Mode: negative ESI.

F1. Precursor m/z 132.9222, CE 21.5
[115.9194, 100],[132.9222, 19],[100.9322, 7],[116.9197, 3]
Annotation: Likely inorganic or metal-containing ion. This scan alone may not settle the call. Estimated probability 0.78. Observed at 1758 s.

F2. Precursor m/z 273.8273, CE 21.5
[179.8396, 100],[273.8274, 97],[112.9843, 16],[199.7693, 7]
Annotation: Likely inorganic or metal-containing ion. This scan alone may not settle the call. Estimated probability 0.78. Observed at 1759 s.

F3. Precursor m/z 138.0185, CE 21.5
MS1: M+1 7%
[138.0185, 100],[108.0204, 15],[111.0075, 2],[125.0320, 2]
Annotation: Likely inorganic or metal-containing ion. This scan alone may not settle the call. Estimated probability 0.78. Observed at 1758 s.

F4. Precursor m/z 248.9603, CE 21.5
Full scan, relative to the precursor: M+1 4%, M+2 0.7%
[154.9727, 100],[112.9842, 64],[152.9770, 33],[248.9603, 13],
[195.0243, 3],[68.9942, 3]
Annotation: Likely inorganic or metal-containing ion. Estimated probability 0.80. Observed at 1763 s.

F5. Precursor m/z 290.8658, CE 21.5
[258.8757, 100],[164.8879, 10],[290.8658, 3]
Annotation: Likely inorganic or metal-containing ion. This scan alone may not settle the call. Estimated probability 0.78. Observed at 1758 s.

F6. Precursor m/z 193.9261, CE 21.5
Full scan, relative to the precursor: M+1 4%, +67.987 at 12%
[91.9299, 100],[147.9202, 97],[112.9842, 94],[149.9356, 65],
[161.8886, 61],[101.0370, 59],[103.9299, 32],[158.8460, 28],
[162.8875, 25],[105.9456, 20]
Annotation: Likely inorganic or metal-containing ion. Estimated probability 0.80. Observed at 1761 s.

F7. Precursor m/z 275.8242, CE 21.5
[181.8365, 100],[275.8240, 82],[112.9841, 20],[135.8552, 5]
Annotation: Likely inorganic or metal-containing ion. This scan alone may not settle the call. Estimated probability 0.78. Observed at 1763 s.

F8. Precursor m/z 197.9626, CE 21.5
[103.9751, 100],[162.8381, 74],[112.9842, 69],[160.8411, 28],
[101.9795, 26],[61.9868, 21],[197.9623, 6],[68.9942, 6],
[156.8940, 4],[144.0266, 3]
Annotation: Likely inorganic or metal-containing ion. Estimated probability 0.80. The spectrum may be mixed. Observed at 1759 s.

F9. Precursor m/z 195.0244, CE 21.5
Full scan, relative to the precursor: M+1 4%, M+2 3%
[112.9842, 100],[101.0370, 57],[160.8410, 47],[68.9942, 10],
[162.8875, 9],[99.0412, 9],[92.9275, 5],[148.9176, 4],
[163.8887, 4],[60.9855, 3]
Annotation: Likely inorganic or metal-containing ion. Estimated probability 0.80. Observed at 1763 s.

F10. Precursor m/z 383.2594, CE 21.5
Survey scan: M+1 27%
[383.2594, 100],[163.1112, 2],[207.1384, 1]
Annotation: The ion is C25H35O3-. This scan alone may not settle the call. Observed at 1761 s.

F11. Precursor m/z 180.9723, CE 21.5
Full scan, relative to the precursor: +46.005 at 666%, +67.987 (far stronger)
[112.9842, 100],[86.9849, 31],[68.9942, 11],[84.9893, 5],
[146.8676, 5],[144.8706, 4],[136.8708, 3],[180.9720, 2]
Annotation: Likely inorganic or metal-containing ion. Estimated probability 0.80. Observed at 1758 s.

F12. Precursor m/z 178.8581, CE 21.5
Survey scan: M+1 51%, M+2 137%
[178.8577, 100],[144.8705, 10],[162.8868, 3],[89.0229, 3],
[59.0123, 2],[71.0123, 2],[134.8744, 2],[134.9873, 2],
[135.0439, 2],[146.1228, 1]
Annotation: Likely inorganic or metal-containing ion. This scan alone may not settle the call. Estimated probability 0.78. Observed at 1762 s.

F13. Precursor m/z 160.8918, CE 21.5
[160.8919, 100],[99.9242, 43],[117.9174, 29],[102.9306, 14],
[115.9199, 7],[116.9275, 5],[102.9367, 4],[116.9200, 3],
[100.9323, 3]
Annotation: Likely inorganic or metal-containing ion. Estimated probability 0.80. The spectrum may be mixed. Observed at 1762 s.

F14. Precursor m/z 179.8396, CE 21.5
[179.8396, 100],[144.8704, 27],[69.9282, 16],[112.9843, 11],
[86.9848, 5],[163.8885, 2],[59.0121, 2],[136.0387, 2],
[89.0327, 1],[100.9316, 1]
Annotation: Likely inorganic or metal-containing ion. Estimated probability 0.80. Observed at 1759 s.

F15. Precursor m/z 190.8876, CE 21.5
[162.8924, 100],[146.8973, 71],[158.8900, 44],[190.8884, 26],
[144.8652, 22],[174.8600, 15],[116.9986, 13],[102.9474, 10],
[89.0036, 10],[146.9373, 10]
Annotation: Likely inorganic or metal-containing ion. Estimated probability 0.80. The spectrum may be mixed. Observed at 1760 s.

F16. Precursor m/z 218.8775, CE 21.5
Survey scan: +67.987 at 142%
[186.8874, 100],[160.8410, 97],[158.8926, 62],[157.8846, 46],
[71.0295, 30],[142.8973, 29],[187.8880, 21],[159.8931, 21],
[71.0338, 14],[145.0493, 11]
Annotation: Likely inorganic or metal-containing ion. Estimated probability 0.80. Observed at 1762 s.

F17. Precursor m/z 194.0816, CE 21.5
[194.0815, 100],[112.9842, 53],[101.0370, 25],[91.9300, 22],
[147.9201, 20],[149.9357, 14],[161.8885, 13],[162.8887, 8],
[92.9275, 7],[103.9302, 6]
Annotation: Likely inorganic or metal-containing ion. This scan alone may not settle the call. Estimated probability 0.78. The spectrum may be mixed. Observed at 1760 s.

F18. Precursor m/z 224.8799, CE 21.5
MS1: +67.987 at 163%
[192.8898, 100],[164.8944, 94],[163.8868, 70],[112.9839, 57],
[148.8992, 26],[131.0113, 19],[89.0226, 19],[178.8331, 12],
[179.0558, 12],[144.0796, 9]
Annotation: Likely inorganic or metal-containing ion. Estimated probability 0.80. Observed at 1760 s.

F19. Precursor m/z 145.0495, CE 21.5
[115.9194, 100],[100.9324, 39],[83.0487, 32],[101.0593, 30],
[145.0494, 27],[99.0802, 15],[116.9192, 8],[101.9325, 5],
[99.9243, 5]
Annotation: Likely inorganic or metal-containing ion. This scan alone may not settle the call. Estimated probability 0.78. The spectrum may be mixed. Observed at 1758 s.

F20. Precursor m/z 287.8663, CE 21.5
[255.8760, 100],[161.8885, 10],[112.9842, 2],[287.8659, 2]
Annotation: Likely inorganic or metal-containing ion. This scan alone may not settle the call. Estimated probability 0.78. Observed at 1760 s.

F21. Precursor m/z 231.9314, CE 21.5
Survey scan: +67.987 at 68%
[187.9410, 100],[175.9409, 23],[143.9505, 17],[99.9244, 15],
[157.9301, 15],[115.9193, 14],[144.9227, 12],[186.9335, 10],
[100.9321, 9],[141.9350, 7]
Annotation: Likely inorganic or metal-containing ion. Estimated probability 0.80. Observed at 1761 s.

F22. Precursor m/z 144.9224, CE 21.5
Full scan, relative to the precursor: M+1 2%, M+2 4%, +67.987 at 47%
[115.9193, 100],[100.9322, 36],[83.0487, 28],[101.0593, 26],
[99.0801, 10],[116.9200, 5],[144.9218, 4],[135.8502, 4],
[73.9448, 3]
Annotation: Likely inorganic or metal-containing ion. Estimated probability 0.80. Observed at 1761 s.

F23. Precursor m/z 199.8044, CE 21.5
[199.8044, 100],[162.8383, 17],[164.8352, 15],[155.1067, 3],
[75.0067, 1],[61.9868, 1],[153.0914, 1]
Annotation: Likely inorganic or metal-containing ion. This scan alone may not settle the call. Estimated probability 0.78. Observed at 1758 s.

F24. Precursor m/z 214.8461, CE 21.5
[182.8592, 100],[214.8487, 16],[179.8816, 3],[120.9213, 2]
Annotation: Likely inorganic or metal-containing ion. Estimated probability 0.80. The spectrum may be mixed. Observed at 1760 s.

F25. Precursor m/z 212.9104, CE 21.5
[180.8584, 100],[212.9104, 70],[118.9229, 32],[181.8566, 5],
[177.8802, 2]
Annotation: Likely inorganic or metal-containing ion. Estimated probability 0.80. The spectrum may be mixed. Observed at 1758 s.

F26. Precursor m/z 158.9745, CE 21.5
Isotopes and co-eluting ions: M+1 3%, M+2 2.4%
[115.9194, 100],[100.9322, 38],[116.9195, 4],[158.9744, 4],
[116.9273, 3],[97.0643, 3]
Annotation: Likely inorganic or metal-containing ion. Estimated probability 0.80. Observed at 1763 s.

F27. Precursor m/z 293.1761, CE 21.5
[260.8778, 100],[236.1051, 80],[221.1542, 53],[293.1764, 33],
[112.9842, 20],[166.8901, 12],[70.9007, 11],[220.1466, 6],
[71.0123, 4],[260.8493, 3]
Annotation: C17H25O4-; most likely C17H26O4 as [M-H]-. No structure assigned. The spectrum may be mixed. Observed at 1760 s.

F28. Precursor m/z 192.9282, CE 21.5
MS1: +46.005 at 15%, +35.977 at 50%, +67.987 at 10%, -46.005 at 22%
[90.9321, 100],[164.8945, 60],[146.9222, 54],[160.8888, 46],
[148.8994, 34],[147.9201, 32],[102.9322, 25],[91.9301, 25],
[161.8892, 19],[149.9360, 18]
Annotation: Likely inorganic or metal-containing ion. Estimated probability 0.80. Observed at 1762 s.

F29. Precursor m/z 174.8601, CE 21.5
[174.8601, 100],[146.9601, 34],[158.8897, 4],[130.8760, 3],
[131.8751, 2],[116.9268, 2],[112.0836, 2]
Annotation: Likely inorganic or metal-containing ion. Estimated probability 0.80. The spectrum may be mixed. Observed at 1762 s.

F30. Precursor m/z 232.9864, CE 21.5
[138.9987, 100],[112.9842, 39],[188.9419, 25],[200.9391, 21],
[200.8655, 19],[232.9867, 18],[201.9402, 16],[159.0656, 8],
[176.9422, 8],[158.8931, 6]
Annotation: Likely inorganic or metal-containing ion. Estimated probability 0.80. The spectrum may be mixed. Observed at 1760 s.

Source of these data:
Species: Solanum lycopersicum
Instrument: Thermo Q Exactive Plus Orbitrap
Study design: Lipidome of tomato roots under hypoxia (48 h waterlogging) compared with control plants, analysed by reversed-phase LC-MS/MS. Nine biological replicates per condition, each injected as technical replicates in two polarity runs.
This injection: extract: isopropanol/chloroform/methanol lipid extraction; material: roots; method: C30 reversed phase, negative mode; treatment: hypoxia (48 h waterlogging); strain: Moneymaker
Project: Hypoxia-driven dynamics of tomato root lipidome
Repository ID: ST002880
